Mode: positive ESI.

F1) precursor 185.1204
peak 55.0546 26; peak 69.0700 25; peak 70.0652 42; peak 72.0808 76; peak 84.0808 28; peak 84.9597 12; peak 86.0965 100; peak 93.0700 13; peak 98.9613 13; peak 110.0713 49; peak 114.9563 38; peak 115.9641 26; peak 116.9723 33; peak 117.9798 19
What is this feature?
No formula scored well. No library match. Eluted at 100 s.

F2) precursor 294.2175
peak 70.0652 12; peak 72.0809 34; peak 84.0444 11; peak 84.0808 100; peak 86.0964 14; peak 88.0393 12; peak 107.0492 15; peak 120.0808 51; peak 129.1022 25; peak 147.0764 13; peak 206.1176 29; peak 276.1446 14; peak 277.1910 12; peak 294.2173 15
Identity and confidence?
Composition C16H28N3O2+; not identified further. This scan alone may not settle the call. (p = 0.97). Eluted at 32 s.
Annotated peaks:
294.2173 = C16H28N3O2+ precursor
277.1910 = C16H25N2O2+ (NH3 lost)
206.1176 = C12H16NO2+ (C4H12N2 lost)
129.1022 = C6H13N2O+
120.0808 = C8H10N+
107.0492 = C7H7O+
88.0393 = C3H6NO2+
86.0964 = C5H12N+
84.0808 = C5H10N+
84.0444 = C4H6NO+
72.0809 = C4H10N+
70.0652 = C4H8N+

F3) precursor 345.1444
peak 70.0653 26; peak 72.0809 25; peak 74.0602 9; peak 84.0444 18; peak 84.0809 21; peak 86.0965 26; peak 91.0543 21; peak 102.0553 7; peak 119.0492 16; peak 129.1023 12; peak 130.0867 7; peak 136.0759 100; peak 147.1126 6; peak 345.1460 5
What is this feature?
Likely Tyr-Tyr, NC(Cc1ccc(O)cc1)C(=O)NC(Cc1ccc(O)cc1)C(=O)O or a close isomer (C18H20N2O5, [M+H]+). (p = 0.90). Eluted at 124 s.
Annotated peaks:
345.1460 = C18H21N2O5+ precursor
147.1126 = C6H15N2O2+
136.0759 = C8H10NO+
130.0867 = C6H12NO2+
129.1023 = C6H13N2O+
119.0492 = C8H7O+
102.0553 = C4H8NO2+
91.0543 = C7H7+
86.0965 = C5H12N+
84.0809 = C5H10N+
84.0444 = C4H6NO+
74.0602 = C3H8NO+
72.0809 = C4H10N+
70.0653 = C4H8N+
Possible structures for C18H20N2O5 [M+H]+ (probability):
Tyr-Tyr, NC(Cc1ccc(O)cc1)C(=O)NC(Cc1ccc(O)cc1)C(=O)O: 90%
other: 10%

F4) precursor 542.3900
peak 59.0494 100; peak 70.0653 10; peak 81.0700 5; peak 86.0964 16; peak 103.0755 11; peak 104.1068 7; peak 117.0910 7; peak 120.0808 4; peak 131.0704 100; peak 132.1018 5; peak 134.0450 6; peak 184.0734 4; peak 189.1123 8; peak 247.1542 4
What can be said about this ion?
Ion C26H56NO10+, likely [M+NH4]+ of C26H52O10; structure open. (p = 0.88). Eluted at 165 s.
Annotated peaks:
247.1542 = C12H23O5+
189.1123 = C9H17O4+
131.0704 = C6H11O3+
117.0910 = C6H13O2+
103.0755 = C5H11O2+
81.0700 = C6H9+
59.0494 = C3H7O+

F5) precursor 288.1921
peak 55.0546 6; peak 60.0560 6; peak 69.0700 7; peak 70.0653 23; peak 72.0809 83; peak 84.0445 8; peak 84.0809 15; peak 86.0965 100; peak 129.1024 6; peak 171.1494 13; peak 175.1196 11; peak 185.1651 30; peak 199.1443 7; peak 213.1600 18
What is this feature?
[M+H]+ of C13H25N3O4; a weak lead is Ile-Val-Gly, CCC(C)C(N)C(=O)NC(C(=O)NCC(=O)O)C(C)C or something close to it. Class: Polypeptides. (p = 0.51). Eluted at 49 s.
Annotated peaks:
213.1600 = C11H21N2O2+ (C2H5NO2 lost)
199.1443 = C10H19N2O2+ (C3H7NO2 lost)
185.1651 = C10H21N2O+
171.1494 = C9H19N2O+
129.1024 = C6H13N2O+
86.0965 = C5H12N+
84.0809 = C5H10N+
84.0445 = C4H6NO+
72.0809 = C4H10N+
70.0653 = C4H8N+
69.0700 = C5H9+
55.0546 = C4H7+
Possible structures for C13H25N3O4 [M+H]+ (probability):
Ile-Val-Gly, CCC(C)C(N)C(=O)NC(C(=O)NCC(=O)O)C(C)C: 42%
Val-Ile-Gly, CCC(C)C(NC(=O)C(N)C(C)C)C(=O)NCC(=O)O: 4%
other: 54%

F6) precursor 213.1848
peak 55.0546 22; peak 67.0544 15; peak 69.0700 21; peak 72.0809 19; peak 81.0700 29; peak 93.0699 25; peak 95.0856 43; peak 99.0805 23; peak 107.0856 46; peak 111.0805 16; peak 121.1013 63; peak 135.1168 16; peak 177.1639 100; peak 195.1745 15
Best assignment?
Losses from the precursor: H2O to 195.1745, 2 H2O to 177.1639. Small ions: 111.0805 C7H11O+, 99.0805 C6H11O+, 95.0856 C7H11+, 81.0700 C6H9+, 69.0700 C5H9+, 67.0544 C5H7+, 55.0546 C4H7+. No formula scored well. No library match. Eluted at 158 s.

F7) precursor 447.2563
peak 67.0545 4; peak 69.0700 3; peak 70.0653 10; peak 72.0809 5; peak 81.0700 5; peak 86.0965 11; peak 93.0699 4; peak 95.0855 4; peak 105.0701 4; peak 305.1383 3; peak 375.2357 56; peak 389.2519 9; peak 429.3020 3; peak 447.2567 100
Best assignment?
Small ions: 105.0701 C8H9+, 95.0855 C7H11+, 93.0699 C7H9+, 86.0965 C5H12N+, 81.0700 C6H9+, 72.0809 C4H10N+, 70.0653 C4H8N+, 69.0700 C5H9+, 67.0545 C5H7+. Commonly read as 86.0965 (leucine or isoleucine immonium), 70.0653 (proline immonium), though other structures fit. No formula scored well. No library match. Eluted at 159 s.

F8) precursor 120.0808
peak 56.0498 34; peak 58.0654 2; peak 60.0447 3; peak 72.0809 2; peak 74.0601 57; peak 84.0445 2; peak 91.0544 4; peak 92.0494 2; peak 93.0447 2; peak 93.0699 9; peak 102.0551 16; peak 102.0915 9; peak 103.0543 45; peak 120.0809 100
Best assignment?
Composition C8H10N+; not identified further. (p = 1.00). Eluted at 221 s.
Annotated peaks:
120.0809 = C8H10N+ precursor
103.0543 = C8H7+ (NH3 lost)
93.0699 = C7H9+ (HCN lost)
91.0544 = C7H7+ (CH3N lost)
56.0498 = C3H6N+ (C5H4 lost)

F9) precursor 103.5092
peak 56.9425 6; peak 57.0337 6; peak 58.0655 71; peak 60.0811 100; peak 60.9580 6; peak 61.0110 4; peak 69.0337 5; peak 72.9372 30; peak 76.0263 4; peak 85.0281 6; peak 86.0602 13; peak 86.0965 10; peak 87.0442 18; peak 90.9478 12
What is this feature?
No formula scored well. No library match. Eluted at 408 s.

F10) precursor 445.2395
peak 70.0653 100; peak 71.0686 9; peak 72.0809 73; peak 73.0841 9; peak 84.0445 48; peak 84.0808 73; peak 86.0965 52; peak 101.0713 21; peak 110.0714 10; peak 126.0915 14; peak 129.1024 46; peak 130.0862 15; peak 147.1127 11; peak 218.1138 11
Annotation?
Small ions: 147.1127 C6H15N2O2+, 130.0862 C6H12NO2+, 129.1024 C6H13N2O+, 126.0915 C7H12NO+, 110.0714 C5H8N3+, 101.0713 C4H9N2O+, 86.0965 C5H12N+, 84.0808 C5H10N+, 84.0445 C4H6NO+, 72.0809 C4H10N+, 70.0653 C4H8N+. Commonly read as 86.0965 (leucine or isoleucine immonium), 84.0808 (lysine or pipecolate immonium), 84.0445 (glutamate or glutamine fragment), though other structures fit. Ranked ion formulas (unconfirmed): C17H37N2O11+, score 0.11. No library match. Eluted at 54 s.

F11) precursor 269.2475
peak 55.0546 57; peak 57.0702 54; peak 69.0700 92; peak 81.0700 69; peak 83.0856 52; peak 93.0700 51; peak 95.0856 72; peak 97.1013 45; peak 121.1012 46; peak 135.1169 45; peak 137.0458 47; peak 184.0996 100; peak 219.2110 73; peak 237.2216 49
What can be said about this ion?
Composition C17H33O2+; not identified further. Class: Fatty Acyls. (p = 1.00). Eluted at 226 s.
Annotated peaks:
237.2216 = C16H29O+ (CH4O lost)
219.2110 = C16H27+ (CH6O2 lost)
135.1169 = C10H15+
121.1012 = C9H13+
97.1013 = C7H13+
95.0856 = C7H11+
93.0700 = C7H9+
83.0856 = C6H11+
81.0700 = C6H9+
69.0700 = C5H9+
57.0702 = C4H9+
55.0546 = C4H7+

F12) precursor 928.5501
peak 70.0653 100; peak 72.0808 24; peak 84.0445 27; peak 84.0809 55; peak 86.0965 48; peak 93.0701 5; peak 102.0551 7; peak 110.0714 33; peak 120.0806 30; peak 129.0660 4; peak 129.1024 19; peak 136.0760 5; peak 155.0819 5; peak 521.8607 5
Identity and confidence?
Small ions: 136.0760 C8H10NO+, 129.1024 C6H13N2O+, 120.0806 C8H10N+, 110.0714 C5H8N3+, 102.0551 C4H8NO2+, 86.0965 C5H12N+, 84.0809 C5H10N+, 84.0445 C4H6NO+, 72.0808 C4H10N+, 70.0653 C4H8N+. Commonly read as 120.0806 (phenylalanine immonium), 110.0714 (histidine immonium), 86.0965 (leucine or isoleucine immonium), though other structures fit. No formula scored well. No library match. Eluted at 357 s.

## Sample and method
Sample origin: Mus musculus
MS platform: Q Exactive
Time: 12 days post infection
Treatment: uninfected control
Method: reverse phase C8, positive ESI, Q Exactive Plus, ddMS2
Health: healthy
Material: cecum tissue
Study: Mice GIMap Large-Intestine Positive
